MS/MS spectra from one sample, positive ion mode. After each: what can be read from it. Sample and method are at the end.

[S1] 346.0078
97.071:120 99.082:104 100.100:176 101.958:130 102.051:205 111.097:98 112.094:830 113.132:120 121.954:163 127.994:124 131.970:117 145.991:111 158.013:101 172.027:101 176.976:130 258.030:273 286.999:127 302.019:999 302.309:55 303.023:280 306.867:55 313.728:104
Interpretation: Precursor loses CO2 to 302.019. Low-mass fragments fit 113.132 C8H17+. No formula scored well. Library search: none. RT = 1.0 min

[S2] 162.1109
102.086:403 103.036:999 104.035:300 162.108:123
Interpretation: The ion is C7H16NO3+. A better scan would help confirm this. Some main peaks are unassigned, so the spectrum may be mixed. RT = 1.3 min

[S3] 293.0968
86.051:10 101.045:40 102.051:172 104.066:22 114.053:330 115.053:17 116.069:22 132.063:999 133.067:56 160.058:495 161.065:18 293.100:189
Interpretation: Tentative composition C10H17N2O8+. A better scan would help confirm this. RT = 2.3 min

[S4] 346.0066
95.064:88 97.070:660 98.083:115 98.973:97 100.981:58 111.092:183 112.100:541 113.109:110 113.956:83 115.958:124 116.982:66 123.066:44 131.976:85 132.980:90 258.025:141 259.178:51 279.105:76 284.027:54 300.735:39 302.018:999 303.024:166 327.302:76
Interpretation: Precursor loses CO2 to 302.018. Low-mass fragments fit 111.092 C6H11N2+. No formula scored well. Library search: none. RT = 0.7 min

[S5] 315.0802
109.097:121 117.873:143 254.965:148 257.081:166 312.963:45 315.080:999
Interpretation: Tentative composition C10H16N2NaO8+. Another ion of the same compound would help confirm this. RT = 1.0 min

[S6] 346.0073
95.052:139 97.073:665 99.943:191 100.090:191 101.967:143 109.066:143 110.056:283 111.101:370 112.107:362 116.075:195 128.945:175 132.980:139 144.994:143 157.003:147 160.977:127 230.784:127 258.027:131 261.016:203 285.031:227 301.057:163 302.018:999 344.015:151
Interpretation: Precursor loses CO2 to 302.018. No formula scored well. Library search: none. RT = 0.8 min

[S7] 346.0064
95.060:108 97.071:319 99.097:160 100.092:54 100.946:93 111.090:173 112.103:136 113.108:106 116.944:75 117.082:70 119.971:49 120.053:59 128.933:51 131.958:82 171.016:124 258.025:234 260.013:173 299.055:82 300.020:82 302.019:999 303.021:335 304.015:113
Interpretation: Precursor loses CO2 to 302.019. Low-mass fragments fit 95.060 C5H7N2+. No formula scored well. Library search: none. RT = 0.5 min

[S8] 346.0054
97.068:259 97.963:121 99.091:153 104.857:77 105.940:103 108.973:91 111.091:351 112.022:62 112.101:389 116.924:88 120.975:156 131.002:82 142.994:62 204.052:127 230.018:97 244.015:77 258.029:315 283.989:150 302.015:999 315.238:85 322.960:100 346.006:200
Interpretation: Precursor loses CO2 to 302.015. Low-mass fragments fit 99.091 C5H11N2+. No formula scored well. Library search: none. RT = 0.7 min

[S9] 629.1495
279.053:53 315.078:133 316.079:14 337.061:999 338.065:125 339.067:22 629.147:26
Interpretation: Candidate ion formulas, none certain: C30H29O15+ 0.14. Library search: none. RT = 1.6 min

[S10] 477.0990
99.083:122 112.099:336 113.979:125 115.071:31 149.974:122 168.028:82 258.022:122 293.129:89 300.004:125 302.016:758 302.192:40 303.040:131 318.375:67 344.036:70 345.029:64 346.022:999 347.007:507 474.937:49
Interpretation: Candidate ion formulas, none certain: C16H22N4O11P+ 0.13. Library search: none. RT = 2.2 min

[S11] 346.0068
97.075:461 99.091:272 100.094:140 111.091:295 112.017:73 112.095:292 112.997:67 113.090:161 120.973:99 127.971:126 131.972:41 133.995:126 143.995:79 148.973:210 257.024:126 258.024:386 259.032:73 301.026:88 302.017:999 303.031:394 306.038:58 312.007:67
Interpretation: Precursor loses CO2 to 302.017. Low-mass fragments fit 111.091 C6H11N2+, 99.091 C5H11N2+, 97.075 C5H9N2+. No formula scored well. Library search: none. RT = 0.1 min

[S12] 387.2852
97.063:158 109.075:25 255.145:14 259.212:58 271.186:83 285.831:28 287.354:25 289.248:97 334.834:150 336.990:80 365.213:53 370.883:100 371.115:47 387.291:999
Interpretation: Tentative composition C25H39O3+. A better scan would help confirm this. RT = 0.6 min

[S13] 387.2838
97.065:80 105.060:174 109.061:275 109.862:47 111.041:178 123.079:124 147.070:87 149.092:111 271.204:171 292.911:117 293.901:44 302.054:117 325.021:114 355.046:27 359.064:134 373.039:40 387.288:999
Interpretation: Tentative composition C25H39O3+. A better scan would help confirm this. RT = 0.0 min

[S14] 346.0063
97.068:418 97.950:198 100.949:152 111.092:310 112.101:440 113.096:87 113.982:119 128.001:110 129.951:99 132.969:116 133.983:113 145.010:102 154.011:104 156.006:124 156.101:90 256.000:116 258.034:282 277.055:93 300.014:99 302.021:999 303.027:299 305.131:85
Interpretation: Low-mass fragments fit 113.096 C7H13O+, 111.092 C6H11N2+. No formula scored well. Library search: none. RT = 0.5 min

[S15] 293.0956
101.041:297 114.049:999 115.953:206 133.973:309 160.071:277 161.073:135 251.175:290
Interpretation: The ion is C10H17N2O8+. A better scan would help confirm this. Some main peaks are unassigned, so the spectrum may be mixed. RT = 1.1 min

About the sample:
Source: Homo sapiens
MS platform: micrOTOF-Q II
Study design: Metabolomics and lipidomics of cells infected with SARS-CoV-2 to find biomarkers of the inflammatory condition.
This injection: method: HPLC-MS, micrOTOF-Q II
Study: Study on the metabolomics and lipidomics approach of cells infected by SARS-CoV-2 virus (Brazil)
Repository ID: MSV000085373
